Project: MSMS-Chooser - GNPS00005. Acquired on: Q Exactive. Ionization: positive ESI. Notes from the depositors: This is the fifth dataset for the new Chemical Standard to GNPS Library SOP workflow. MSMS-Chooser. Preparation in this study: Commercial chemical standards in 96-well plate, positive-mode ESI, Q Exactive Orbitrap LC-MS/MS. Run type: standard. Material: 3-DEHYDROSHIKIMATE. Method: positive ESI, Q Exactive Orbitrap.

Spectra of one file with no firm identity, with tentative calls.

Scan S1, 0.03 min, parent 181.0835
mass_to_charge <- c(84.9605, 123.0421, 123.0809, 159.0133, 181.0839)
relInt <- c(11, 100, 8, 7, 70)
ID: Tentative composition C8H14NaO3+.
Fragment ions: 181.0839 = precursor; 123.0809 = C8H11O+ (H3NaO2 lost); 123.0421 = C5H8NaO2+ (C3H6O lost)
Possible structures for C8H14O3 [M+Na]+ (probability): 27% 1-hydroxypropyl 2-methylbut-2-enoate, CC=C(C)C(=O)OC(O)CC; 9% 4-hydroxy-4-methylheptane-2,6-dione, CC(=O)CC(C)(O)CC(C)=O; 7% 1-hydroxypropyl 3-methylbut-2-enoate, CCC(O)OC(=O)C=C(C)C; 6% 6-hydroxy-6-methylheptane-2,4-dione, CC(=O)CC(=O)CC(C)(C)O; 51% something else

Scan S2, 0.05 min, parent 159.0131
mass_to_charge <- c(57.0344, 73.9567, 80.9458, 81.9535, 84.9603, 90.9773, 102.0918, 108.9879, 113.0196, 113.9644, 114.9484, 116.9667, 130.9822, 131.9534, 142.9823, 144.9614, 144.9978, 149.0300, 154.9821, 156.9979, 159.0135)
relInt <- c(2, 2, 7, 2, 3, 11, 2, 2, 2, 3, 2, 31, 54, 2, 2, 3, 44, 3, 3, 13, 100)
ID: Reads as inorganic or metal-containing ion.

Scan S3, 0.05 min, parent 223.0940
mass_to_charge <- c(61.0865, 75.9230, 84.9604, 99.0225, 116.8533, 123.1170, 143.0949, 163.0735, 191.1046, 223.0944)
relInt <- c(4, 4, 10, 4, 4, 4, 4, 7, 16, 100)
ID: Likely formula C10H16O4 ([M+Na]+, ion C10H16NaO4+).

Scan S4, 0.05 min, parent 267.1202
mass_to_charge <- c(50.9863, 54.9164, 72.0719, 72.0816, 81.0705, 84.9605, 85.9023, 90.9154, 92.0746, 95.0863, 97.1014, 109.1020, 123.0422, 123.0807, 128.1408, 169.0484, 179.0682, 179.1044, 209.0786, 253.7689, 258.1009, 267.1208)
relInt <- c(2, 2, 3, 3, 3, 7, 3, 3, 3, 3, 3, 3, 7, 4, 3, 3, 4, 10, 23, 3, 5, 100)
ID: Tentative composition C12H20NaO5+. The call may need more than this one scan.
Fragment ions: 267.1208 = precursor; 209.0786 = C9H14NaO4+ (C3H6O lost); 179.1044 = C9H16NaO2+ (C3H4O3 lost); 179.0682 = C8H12NaO3+ (C4H8O2 lost); 169.0484 = C6H10NaO4+ (C6H10O lost); 123.0807 = C8H11O+ (C4H9NaO4 lost); 123.0422 = C5H8NaO2+ (C7H12O3 lost); 109.1020 = C8H13+ (C4H7NaO5 lost); 97.1014 = C7H13+ (C5H7NaO5 lost); 95.0863 = C7H11+ (C5H9NaO5 lost); 81.0705 = C6H9+ (C6H11NaO5 lost)

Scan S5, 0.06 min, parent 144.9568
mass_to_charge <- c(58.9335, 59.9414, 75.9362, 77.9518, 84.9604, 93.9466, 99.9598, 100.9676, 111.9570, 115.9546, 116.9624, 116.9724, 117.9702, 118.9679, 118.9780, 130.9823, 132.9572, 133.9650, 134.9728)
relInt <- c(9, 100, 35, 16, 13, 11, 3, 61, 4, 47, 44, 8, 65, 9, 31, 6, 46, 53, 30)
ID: Reads as inorganic or metal-containing ion.

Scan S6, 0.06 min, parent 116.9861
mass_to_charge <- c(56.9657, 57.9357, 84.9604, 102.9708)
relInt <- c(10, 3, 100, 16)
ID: Reads as inorganic or metal-containing ion.

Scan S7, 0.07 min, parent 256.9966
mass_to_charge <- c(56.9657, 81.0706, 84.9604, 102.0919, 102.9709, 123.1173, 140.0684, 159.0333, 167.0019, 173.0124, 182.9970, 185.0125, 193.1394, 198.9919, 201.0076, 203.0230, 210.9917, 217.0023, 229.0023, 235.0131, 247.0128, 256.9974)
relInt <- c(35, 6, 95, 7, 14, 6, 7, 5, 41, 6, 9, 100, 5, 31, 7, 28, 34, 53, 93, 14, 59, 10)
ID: Reads as calcium adduct ion (CaC8H9O7+).

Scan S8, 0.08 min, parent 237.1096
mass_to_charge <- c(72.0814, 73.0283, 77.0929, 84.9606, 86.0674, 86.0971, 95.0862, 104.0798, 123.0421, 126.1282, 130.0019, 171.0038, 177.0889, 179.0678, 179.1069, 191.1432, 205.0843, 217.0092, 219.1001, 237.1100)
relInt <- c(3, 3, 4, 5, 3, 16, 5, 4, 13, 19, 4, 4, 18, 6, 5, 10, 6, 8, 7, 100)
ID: Precursor loses H2O to 219.1001, CH4O to 205.0843, C2H4O2 to 177.0889. Fragments with one fitting formula: 95.0862 C7H11+, 73.0283 C3H5O2+, 72.0814 C4H10N+. Formula: undetermined. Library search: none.
